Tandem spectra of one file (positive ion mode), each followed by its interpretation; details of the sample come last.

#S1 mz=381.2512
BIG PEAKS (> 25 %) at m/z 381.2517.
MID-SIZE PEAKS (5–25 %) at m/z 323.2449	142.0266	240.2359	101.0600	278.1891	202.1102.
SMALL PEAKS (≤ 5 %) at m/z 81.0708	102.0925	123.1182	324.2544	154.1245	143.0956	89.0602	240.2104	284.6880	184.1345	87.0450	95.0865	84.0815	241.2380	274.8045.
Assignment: Tentative composition C19H38KN2O3+. This ion alone may not settle the call. Eluted at 4.7 min.

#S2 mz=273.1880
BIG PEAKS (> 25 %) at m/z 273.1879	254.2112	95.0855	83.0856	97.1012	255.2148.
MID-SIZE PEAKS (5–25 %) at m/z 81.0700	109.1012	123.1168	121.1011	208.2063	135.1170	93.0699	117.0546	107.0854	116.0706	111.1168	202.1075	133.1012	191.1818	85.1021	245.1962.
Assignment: By mass alone: 97.1012 C7H13+, 95.0855 C7H11+, 83.0856 C6H11+. Eluted at 4.9 min.

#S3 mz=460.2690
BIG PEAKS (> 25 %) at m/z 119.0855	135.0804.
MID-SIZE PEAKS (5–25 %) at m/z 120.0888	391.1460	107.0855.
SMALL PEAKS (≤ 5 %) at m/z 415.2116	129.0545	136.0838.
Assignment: By mass alone: 119.0855 C9H11+, 107.0855 C8H11+. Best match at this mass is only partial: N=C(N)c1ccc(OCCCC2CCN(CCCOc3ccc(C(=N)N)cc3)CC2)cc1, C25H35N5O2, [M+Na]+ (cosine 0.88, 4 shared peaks). Eluted at 5.1 min.

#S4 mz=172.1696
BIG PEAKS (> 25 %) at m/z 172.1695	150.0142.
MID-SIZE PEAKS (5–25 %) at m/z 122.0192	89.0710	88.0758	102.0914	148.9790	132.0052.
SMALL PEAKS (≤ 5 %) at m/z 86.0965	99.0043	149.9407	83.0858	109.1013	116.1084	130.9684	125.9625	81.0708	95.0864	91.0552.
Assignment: Fragments: 109.1013 C8H13+, 102.0914 C5H12NO+, 88.0758 C4H10NO+, 86.0965 C5H12N+, 83.0858 C6H11+, 81.0708 C6H9+. The ion is C10H22NO+. Eluted at 4.9 min.

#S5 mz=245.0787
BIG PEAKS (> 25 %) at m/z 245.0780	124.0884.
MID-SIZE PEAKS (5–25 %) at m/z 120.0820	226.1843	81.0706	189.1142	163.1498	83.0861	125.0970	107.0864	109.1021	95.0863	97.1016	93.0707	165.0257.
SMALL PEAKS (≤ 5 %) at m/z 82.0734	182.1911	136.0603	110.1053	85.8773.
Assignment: By mass alone: 125.0970 C8H13O+, 83.0861 C6H11+, 81.0706 C6H9+. Eluted at 4.9 min.

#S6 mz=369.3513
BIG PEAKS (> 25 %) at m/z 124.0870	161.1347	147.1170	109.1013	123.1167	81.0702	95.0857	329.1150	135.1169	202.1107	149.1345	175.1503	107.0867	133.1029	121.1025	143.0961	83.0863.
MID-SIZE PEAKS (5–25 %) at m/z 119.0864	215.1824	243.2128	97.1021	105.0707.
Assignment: By mass alone: 147.1170 C11H15+, 109.1013 C8H13+, 81.0702 C6H9+. Eluted at 4.9 min.

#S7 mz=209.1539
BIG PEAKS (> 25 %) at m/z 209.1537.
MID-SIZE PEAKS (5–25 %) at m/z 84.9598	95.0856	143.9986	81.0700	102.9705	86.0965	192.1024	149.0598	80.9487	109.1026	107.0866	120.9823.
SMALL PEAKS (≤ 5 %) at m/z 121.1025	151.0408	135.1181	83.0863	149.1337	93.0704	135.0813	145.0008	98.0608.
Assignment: Losses from the precursor: C2H4O2 to 149.1337. By mass alone: 95.0856 C7H11+, 86.0965 C5H12N+, 81.0700 C6H9+. Eluted at 4.9 min.

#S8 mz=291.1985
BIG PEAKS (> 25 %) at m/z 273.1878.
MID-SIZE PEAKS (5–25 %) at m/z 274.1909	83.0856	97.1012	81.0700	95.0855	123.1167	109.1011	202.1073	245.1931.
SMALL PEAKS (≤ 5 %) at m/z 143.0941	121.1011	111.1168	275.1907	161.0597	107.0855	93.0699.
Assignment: Losses from the precursor: H2O to 273.1878. Formula candidates: C15H31O3S+, score 0.67. The first would be C15H30O3S as [M+H]+. Assuming C15H31O3S+: fragment formulas: 273.1878 C15H29O2S+, 109.1011 C8H13+, 97.1012 C7H13+, 95.0855 C7H11+, 83.0856 C6H11+, 81.0700 C6H9+. Eluted at 4.8 min.

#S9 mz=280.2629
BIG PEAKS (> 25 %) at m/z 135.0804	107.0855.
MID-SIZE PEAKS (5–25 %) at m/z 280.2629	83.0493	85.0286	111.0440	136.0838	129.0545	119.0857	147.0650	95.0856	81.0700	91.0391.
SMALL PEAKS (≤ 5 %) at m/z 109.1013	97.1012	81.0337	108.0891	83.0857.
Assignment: The ion is C18H34NO+. A better scan would help confirm this. Eluted at 5.1 min.

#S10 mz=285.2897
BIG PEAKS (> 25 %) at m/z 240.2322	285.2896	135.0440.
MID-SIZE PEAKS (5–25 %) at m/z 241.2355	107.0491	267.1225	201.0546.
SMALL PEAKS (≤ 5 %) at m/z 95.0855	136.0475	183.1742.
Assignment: Losses from the precursor: C2H7N to 240.2322. Fragment formulas: 240.2322 C15H30NO+, 95.0855 C7H11+. [M+H]+ of C17H36N2O; probably N-[3-(Dimethylamino)propyl]dodecanamide, CCCCCCCCCCCC(=O)NCCCN(C)C or a near isomer. Eluted at 5.1 min.
Candidates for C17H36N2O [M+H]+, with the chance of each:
  N-[3-(Dimethylamino)propyl]dodecanamide, CCCCCCCCCCCC(=O)NCCCN(C)C 0.84
  none of these 0.16

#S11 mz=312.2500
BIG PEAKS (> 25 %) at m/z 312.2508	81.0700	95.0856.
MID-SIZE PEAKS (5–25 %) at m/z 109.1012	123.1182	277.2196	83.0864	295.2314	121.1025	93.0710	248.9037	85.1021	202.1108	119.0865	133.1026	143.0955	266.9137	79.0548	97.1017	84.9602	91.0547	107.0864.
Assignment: Tentative composition C16H35NNaO3+. This ion alone may not settle the call. Eluted at 4.9 min.

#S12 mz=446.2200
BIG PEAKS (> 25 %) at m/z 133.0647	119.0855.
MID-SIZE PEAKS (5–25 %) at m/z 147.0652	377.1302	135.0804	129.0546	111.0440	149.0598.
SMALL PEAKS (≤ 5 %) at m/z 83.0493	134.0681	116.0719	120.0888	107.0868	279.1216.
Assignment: By mass alone: 119.0855 C9H11+. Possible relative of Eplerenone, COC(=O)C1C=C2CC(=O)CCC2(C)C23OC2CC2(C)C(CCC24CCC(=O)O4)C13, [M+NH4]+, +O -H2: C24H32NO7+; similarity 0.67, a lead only. Eluted at 4.9 min.

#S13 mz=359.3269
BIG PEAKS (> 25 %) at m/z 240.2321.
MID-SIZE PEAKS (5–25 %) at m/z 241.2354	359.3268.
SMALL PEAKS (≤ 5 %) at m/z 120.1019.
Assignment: [M]+ of C20H43N2O3; probably CCCCCCCCCCCC(=O)NCCC[N+](C)(C)CC(O)CO or a near isomer. Class: Fatty Acyls. Eluted at 4.7 min.
Candidates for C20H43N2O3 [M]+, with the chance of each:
  CCCCCCCCCCCC(=O)NCCC[N+](C)(C)CC(O)CO 0.74
  none of these 0.26

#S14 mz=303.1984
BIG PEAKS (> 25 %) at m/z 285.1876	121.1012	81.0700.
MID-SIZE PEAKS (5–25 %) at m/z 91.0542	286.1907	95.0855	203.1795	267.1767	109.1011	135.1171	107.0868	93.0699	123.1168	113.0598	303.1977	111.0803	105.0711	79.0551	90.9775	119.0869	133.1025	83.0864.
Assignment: Losses from the precursor: H2O to 285.1876, 2 H2O to 267.1767. Assigned ions: 285.1876 C16H29O2S+, 267.1767 C16H27OS+, 203.1795 C15H23+, 95.0855 C7H11+, 91.0542 C7H7+, 81.0700 C6H9+. Tentative composition C16H31O3S+. Eluted at 4.9 min.

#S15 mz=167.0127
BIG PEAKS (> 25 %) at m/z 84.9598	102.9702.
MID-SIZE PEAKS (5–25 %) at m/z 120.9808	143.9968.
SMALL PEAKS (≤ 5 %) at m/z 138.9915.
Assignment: Reads as inorganic or metal-containing ion. Eluted at 4.8 min.

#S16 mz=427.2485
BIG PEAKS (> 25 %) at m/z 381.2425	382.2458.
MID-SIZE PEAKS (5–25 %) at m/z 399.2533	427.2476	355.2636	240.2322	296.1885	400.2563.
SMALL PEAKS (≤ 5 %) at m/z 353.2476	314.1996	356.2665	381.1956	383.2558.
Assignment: Losses from the precursor: CO to 399.2533, CH2O2 to 381.2425. Eluted at 4.7 min.

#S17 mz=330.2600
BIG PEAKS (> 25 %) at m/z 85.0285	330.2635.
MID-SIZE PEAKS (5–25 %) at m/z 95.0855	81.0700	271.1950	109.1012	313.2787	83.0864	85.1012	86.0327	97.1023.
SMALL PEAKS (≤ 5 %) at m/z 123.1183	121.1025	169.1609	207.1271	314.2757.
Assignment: By mass alone: 95.0855 C7H11+, 85.0285 C4H5O2+, 81.0700 C6H9+. Eluted at 5.0 min.

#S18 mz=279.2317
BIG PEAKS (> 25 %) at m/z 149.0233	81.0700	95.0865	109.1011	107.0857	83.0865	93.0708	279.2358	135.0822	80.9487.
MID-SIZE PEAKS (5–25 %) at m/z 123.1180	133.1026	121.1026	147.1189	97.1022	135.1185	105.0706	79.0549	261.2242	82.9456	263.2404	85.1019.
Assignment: The ion is C18H31O2+. A better scan would help confirm this. Eluted at 4.9 min.

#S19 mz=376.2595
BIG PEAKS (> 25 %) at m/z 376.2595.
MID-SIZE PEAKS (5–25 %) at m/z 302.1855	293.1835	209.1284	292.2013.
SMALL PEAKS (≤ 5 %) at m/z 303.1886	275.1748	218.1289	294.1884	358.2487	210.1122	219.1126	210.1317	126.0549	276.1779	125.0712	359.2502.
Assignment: Fragment formulas: 302.1855 C17H24N3O2+, 292.2013 C16H26N3O2+, 275.1748 C16H23N2O2+, 209.1284 C11H17N2O2+. [M+H]+ of C21H33N3O3; best candidate, uncertain: CC(C)(C)C(=O)Nc1cc(NC(=O)C(C)(C)C)cc(NC(=O)C(C)(C)C)c1. Class: Benzene and substituted derivatives. Eluted at 5.1 min.
Candidates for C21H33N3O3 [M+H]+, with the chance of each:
  CC(C)(C)C(=O)Nc1cc(NC(=O)C(C)(C)C)cc(NC(=O)C(C)(C)C)c1 0.70
  none of these 0.30

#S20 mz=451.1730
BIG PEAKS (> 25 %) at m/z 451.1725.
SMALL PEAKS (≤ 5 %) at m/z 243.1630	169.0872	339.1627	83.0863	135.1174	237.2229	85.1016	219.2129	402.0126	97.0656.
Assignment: Tentative composition C24H28NaO7+. This ion alone may not settle the call. Eluted at 4.8 min.

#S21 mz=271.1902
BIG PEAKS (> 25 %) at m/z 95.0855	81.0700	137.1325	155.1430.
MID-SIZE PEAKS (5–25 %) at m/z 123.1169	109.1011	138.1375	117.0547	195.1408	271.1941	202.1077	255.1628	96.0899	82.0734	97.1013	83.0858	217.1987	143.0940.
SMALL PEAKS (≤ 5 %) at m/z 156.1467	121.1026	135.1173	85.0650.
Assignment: Assigned ions: 137.1325 C10H17+, 95.0855 C7H11+, 81.0700 C6H9+. C15H27O4+; most likely C15H26O4 as [M+H]+. No structure assigned. Eluted at 4.7 min.

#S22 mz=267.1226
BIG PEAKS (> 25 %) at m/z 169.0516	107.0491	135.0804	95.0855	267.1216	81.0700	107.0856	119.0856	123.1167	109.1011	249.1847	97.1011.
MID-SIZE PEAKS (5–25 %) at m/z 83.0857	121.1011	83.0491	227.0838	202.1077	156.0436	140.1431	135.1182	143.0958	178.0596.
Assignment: Losses from the precursor: C5H8O4 to 135.0804. By mass alone: 107.0856 C8H11+, 95.0855 C7H11+, 81.0700 C6H9+. Eluted at 5.1 min.

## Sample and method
The study covers: Homo sapiens, Propionibacterium acnes
Mass spectrometer: Q Exactive
Preparation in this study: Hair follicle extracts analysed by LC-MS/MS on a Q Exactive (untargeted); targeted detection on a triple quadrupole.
Study: hair follicles propimycin detection
